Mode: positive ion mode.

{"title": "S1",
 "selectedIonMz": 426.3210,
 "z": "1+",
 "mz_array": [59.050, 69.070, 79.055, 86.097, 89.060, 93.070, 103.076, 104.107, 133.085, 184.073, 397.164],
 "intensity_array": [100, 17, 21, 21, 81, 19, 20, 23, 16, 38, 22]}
By mass alone: 104.107 C5H14NO+, 93.070 C7H9+, 89.060 C4H9O2+, 86.097 C5H12N+, 79.055 C6H7+, 69.070 C5H9+, 59.050 C3H7O+. Retention time: 323 s.

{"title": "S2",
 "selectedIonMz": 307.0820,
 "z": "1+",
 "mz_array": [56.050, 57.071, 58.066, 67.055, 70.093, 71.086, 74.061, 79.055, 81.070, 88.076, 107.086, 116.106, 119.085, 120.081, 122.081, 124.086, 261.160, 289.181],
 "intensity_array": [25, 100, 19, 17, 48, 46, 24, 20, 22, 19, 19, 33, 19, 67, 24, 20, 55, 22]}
Tentative composition C16H11N4O3+. This spectrum alone may not be enough to confirm it. Retention time: 327 s.

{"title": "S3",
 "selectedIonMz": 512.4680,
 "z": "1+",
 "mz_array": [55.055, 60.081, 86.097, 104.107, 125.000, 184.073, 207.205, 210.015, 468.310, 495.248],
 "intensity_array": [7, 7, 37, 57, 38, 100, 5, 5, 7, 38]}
By mass alone: 104.107 C5H14NO+, 86.097 C5H12N+, 60.081 C3H10N+, 55.055 C4H7+. Retention time: 325 s.

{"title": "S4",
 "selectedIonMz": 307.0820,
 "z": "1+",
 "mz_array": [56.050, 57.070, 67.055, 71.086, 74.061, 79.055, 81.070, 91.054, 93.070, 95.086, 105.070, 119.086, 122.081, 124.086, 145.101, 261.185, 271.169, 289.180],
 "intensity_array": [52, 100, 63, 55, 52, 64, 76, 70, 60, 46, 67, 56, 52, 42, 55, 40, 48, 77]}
By mass alone: 122.081 C4H12NO3+, 119.086 C9H11+, 105.070 C8H9+, 95.086 C7H11+, 93.070 C7H9+, 91.054 C7H7+, 81.070 C6H9+, 79.055 C6H7+, 74.061 C3H8NO+, 71.086 C5H11+, 67.055 C5H7+, 57.070 C4H9+, 56.050 C3H6N+. Retention time: 329 s.

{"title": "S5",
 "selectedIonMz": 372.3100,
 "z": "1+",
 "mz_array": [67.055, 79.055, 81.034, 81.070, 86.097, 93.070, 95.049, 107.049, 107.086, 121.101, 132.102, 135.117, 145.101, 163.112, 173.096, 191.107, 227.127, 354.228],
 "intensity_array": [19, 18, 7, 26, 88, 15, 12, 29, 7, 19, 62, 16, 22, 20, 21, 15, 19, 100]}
Tentative composition C21H42NO4+. This scan alone may not settle the call. Retention time: 324 s.
Assigned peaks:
  191.107: C12H15O2+
  173.096: C12H13O+
  163.112: C11H15O+
  145.101: C11H13+
  135.117: C10H15+
  132.102: C6H14NO2+
  121.101: C9H13+
  107.086: C8H11+
  107.049: C7H7O+
  95.049: C6H7O+
  93.070: C7H9+
  86.097: C5H12N+
  81.070: C6H9+
  81.034: C5H5O+
  79.055: C6H7+
  67.055: C5H7+

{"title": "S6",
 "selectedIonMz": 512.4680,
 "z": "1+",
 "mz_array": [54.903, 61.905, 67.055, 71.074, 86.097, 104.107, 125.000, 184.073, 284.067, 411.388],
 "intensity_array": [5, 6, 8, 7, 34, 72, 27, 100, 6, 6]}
By mass alone: 104.107 C5H14NO+, 86.097 C5H12N+, 67.055 C5H7+. Retention time: 330 s.

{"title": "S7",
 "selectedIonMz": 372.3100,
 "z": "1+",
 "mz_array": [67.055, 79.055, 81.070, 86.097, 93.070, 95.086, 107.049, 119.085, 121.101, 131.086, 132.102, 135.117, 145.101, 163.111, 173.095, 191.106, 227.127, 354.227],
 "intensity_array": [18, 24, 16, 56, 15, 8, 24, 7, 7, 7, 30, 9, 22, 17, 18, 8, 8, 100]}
Tentative composition C21H42NO4+. This scan alone may not settle the call. Retention time: 328 s.
Assigned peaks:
  191.106: C12H15O2+
  173.095: C12H13O+
  163.111: C11H15O+
  145.101: C11H13+
  135.117: C10H15+
  132.102: C6H14NO2+
  131.086: C10H11+
  121.101: C9H13+
  119.085: C9H11+
  107.049: C7H7O+
  95.086: C7H11+
  93.070: C7H9+
  86.097: C5H12N+
  81.070: C6H9+
  79.055: C6H7+
  67.055: C5H7+

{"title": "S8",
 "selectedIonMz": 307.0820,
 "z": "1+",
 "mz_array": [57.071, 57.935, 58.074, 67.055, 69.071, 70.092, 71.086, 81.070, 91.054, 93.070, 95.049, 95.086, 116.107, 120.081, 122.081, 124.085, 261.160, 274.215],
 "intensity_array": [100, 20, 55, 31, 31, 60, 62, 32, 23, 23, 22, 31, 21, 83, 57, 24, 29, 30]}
By mass alone: 122.081 C4H12NO3+, 120.081 C8H10N+, 95.086 C7H11+, 93.070 C7H9+, 91.054 C7H7+, 81.070 C6H9+, 71.086 C5H11+, 69.071 C5H9+, 67.055 C5H7+, 57.071 C4H9+. Retention time: 326 s.

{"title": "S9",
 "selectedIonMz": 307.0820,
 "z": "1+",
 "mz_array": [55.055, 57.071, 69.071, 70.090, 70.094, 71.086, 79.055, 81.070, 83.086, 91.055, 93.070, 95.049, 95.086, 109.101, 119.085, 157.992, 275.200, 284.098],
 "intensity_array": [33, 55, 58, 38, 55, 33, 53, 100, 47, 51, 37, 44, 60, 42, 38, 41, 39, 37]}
Tentative composition C16H11N4O3+. This spectrum alone may not be enough to confirm it. Retention time: 324 s.

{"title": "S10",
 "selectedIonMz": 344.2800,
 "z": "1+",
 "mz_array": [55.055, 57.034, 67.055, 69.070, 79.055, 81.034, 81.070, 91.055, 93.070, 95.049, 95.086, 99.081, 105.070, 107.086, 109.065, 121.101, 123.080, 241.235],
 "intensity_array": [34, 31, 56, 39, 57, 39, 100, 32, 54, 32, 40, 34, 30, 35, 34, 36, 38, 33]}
Tentative composition C19H38NO4+. Retention time: 324 s.
Assigned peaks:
  123.080: C8H11O+
  121.101: C9H13+
  109.065: C7H9O+
  107.086: C8H11+
  105.070: C8H9+
  99.081: C6H11O+
  95.086: C7H11+
  95.049: C6H7O+
  93.070: C7H9+
  91.055: C7H7+
  81.070: C6H9+
  81.034: C5H5O+
  79.055: C6H7+
  69.070: C5H9+
  67.055: C5H7+
  57.034: C3H5O+
  55.055: C4H7+

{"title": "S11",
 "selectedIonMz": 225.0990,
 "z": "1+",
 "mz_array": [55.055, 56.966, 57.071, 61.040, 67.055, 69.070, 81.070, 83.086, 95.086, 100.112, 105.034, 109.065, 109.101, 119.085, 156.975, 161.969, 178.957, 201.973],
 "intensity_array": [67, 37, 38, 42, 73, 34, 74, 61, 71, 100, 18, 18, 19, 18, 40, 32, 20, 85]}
By mass alone: 109.101 C8H13+, 100.112 C6H14N+, 95.086 C7H11+, 83.086 C6H11+, 81.070 C6H9+, 69.070 C5H9+, 67.055 C5H7+, 57.071 C4H9+, 55.055 C4H7+. Retention time: 326 s.

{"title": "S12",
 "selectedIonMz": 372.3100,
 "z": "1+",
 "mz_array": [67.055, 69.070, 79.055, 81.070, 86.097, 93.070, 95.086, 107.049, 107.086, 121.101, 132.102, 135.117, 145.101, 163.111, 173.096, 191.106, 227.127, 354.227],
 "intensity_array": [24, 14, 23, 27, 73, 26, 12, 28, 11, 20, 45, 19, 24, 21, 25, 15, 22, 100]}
Composition C21H42NO4+; not identified further. This scan alone may not settle the call. Retention time: 329 s.
Assigned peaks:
  191.106: C12H15O2+
  173.096: C12H13O+
  163.111: C11H15O+
  145.101: C11H13+
  135.117: C10H15+
  121.101: C9H13+
  107.086: C8H11+
  107.049: C7H7O+
  95.086: C7H11+
  93.070: C7H9+
  81.070: C6H9+
  79.055: C6H7+
  69.070: C5H9+
  67.055: C5H7+

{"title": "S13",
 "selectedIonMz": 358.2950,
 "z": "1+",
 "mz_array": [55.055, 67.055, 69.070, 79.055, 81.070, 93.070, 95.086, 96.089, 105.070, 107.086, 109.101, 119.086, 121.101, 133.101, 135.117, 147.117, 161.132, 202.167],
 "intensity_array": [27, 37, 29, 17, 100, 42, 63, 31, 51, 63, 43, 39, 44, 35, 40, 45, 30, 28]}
Tentative composition C20H40NO4+. This scan alone may not settle the call. Retention time: 329 s.
Assigned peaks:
  161.132: C12H17+
  147.117: C11H15+
  135.117: C10H15+
  133.101: C10H13+
  121.101: C9H13+
  119.086: C9H11+
  109.101: C8H13+
  107.086: C8H11+
  105.070: C8H9+
  95.086: C7H11+
  93.070: C7H9+
  81.070: C6H9+
  79.055: C6H7+
  69.070: C5H9+
  67.055: C5H7+
  55.055: C4H7+

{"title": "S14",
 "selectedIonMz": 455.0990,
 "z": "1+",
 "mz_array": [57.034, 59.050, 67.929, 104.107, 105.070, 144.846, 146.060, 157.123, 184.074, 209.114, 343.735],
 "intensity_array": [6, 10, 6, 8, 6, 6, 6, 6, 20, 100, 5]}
By mass alone: 104.107 C5H14NO+, 59.050 C3H7O+, 57.034 C3H5O+. Retention time: 328 s.

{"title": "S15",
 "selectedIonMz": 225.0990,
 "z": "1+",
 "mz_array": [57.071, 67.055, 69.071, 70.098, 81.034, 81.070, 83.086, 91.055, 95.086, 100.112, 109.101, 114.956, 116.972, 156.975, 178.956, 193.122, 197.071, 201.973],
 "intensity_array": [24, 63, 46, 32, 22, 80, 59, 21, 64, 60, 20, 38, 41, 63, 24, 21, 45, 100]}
By mass alone: 109.101 C8H13+, 100.112 C6H14N+, 95.086 C7H11+, 91.055 C7H7+, 83.086 C6H11+, 81.070 C6H9+, 69.071 C5H9+, 67.055 C5H7+, 57.071 C4H9+. Retention time: 327 s.

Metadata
Sample origin: Papio
Mass spectrometer: Q Exactive
Preparation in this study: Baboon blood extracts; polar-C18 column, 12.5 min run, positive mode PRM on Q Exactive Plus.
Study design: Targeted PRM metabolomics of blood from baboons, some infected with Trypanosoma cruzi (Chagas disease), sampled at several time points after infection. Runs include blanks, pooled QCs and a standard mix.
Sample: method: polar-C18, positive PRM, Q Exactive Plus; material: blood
Title: Massive UTEP BB Pos PRM 04192019
